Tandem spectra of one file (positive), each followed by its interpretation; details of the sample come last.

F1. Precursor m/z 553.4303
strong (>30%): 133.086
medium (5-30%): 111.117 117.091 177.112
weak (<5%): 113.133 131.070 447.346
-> Low-mass fragments fit 117.091 C6H13O2+, 111.117 C8H15+. RT 6.0 min.

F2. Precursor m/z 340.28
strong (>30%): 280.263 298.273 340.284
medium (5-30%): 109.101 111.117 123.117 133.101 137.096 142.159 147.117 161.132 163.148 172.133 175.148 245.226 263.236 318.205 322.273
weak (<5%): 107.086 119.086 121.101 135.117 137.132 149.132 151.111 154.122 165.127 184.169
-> Low-mass fragments fit 137.096 C9H13O+, 123.117 C9H15+, 111.117 C8H15+, 109.101 C8H13+. RT 6.1 min.

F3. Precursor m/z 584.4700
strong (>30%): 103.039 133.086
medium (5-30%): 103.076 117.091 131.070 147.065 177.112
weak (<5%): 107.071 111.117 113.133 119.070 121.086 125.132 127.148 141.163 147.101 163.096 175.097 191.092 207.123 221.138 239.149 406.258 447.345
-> Low-mass fragments fit 131.070 C6H11O3+, 117.091 C6H13O2+, 103.076 C5H11O2+, 103.039 C4H7O3+. RT 6.1 min.

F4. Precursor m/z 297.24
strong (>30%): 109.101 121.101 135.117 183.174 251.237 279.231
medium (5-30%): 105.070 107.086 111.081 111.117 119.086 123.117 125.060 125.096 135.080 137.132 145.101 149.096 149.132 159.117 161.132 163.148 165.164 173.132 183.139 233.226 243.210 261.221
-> No annotation. RT 6.2 min.

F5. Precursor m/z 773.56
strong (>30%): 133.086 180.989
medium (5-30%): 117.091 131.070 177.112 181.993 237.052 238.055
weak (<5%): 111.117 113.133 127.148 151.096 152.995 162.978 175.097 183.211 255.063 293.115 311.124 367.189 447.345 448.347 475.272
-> Low-mass fragments fit 131.070 C6H11O3+, 117.091 C6H13O2+. RT 6.1 min.

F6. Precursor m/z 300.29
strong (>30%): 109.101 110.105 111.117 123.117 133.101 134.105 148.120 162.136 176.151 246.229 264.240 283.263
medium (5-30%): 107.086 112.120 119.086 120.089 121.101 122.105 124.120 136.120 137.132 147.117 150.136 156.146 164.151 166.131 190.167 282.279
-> Low-mass fragments fit 111.117 C8H15+. RT 6.1 min.

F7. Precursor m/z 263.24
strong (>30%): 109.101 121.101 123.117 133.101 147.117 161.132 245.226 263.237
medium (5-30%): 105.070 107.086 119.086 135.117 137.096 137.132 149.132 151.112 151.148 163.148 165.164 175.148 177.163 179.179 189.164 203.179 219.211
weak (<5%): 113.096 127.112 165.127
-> Not annotated. RT 6.1 min.

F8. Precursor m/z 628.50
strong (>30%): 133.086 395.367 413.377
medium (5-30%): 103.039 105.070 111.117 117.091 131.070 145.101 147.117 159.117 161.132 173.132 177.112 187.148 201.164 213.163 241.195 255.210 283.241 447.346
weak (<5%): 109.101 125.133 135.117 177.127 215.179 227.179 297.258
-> Low-mass fragments fit 173.132 C13H17+, 161.132 C12H17+, 159.117 C12H15+, 147.117 C11H15+, 145.101 C11H13+, 131.070 C6H11O3+, 117.091 C6H13O2+, 111.117 C8H15+, 105.070 C8H9+, 103.039 C4H7O3+. RT 6.2 min.

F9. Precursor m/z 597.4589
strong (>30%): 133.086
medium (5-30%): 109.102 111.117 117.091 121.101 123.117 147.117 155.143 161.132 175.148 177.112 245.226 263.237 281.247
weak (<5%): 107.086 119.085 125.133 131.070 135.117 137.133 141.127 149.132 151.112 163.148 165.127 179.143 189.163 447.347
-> Low-mass fragments fit 161.132 C12H17+, 155.143 C10H19O+, 147.117 C11H15+, 123.117 C9H15+, 117.091 C6H13O2+, 111.117 C8H15+, 109.102 C8H13+. RT 6.1 min.

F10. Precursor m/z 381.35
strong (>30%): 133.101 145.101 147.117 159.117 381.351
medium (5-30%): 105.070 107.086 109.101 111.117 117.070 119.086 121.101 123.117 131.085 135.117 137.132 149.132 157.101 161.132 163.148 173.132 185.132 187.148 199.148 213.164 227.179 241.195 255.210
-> Low-mass fragments fit 173.132 C13H17+, 163.148 C12H19+, 161.132 C12H17+, 159.117 C12H15+, 157.101 C12H13+, 149.132 C11H17+, 147.117 C11H15+, 145.101 C11H13+, 137.132 C10H17+, 135.117 C10H15+, 131.085 C10H11+, 123.117 C9H15+, 119.086 C9H11+, 117.070 C9H9+, 111.117 C8H15+, 109.101 C8H13+, 107.086 C8H11+, 105.070 C8H9+. RT 6.1 min.

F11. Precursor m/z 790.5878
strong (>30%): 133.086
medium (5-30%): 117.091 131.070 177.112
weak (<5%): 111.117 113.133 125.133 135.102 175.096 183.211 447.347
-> Low-mass fragments fit 131.070 C6H11O3+, 117.091 C6H13O2+. RT 6.2 min.

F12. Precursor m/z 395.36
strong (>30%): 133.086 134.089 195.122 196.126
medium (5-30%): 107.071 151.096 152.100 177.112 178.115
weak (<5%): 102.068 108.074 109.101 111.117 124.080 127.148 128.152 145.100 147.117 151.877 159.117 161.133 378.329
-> Low-mass fragments fit 107.071 C4H11O3+. RT 6.1 min.

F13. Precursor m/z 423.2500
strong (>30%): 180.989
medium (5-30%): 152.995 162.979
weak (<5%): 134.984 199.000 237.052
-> Unassigned. RT 6.1 min.

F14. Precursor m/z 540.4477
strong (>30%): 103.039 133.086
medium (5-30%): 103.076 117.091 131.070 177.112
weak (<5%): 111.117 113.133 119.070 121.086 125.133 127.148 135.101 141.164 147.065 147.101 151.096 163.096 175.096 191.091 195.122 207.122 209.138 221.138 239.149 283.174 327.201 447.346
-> Low-mass fragments fit 131.070 C6H11O3+, 117.091 C6H13O2+, 103.076 C5H11O2+, 103.039 C4H7O3+. RT 6.1 min.

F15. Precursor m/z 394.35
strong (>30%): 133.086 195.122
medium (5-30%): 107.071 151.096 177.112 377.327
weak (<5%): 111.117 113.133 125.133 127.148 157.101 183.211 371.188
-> Low-mass fragments fit 107.071 C4H11O3+. RT 6.0 min.

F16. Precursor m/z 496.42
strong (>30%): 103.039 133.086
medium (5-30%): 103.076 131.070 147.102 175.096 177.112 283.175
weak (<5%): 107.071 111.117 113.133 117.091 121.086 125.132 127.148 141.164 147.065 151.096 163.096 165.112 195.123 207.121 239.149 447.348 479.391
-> Low-mass fragments fit 147.102 C7H15O3+, 131.070 C6H11O3+, 103.076 C5H11O2+, 103.039 C4H7O3+. RT 6.1 min.

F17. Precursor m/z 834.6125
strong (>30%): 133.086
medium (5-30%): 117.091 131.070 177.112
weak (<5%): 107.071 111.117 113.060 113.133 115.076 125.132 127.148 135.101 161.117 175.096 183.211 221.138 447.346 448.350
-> Low-mass fragments fit 131.070 C6H11O3+, 117.091 C6H13O2+. RT 6.1 min.

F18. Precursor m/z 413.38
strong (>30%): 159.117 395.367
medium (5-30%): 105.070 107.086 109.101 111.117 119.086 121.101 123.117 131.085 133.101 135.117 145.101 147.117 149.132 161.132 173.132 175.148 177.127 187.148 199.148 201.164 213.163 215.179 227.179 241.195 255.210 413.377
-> Low-mass fragments fit 173.132 C13H17+, 161.132 C12H17+, 159.117 C12H15+, 149.132 C11H17+, 147.117 C11H15+, 145.101 C11H13+, 135.117 C10H15+, 131.085 C10H11+, 123.117 C9H15+, 119.086 C9H11+, 111.117 C8H15+, 109.101 C8H13+, 107.086 C8H11+, 105.070 C8H9+. RT 6.1 min.

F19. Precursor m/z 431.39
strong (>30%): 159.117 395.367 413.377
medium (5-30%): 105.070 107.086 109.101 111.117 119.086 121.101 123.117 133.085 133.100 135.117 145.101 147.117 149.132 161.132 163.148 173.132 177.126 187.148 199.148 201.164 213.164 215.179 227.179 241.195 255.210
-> Low-mass fragments fit 173.132 C13H17+, 163.148 C12H19+, 161.132 C12H17+, 159.117 C12H15+, 149.132 C11H17+, 147.117 C11H15+, 145.101 C11H13+, 135.117 C10H15+, 123.117 C9H15+, 119.086 C9H11+, 111.117 C8H15+, 109.101 C8H13+, 107.086 C8H11+, 105.070 C8H9+. RT 6.2 min.

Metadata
The study covers: Homo sapiens, Felis catus
Acquired on: qExactive
Extract: 70% methanol swab extract
Method: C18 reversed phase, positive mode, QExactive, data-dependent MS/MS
Data set: Fermentation Festival Samples GNPS
Tags: Fermentation
Repository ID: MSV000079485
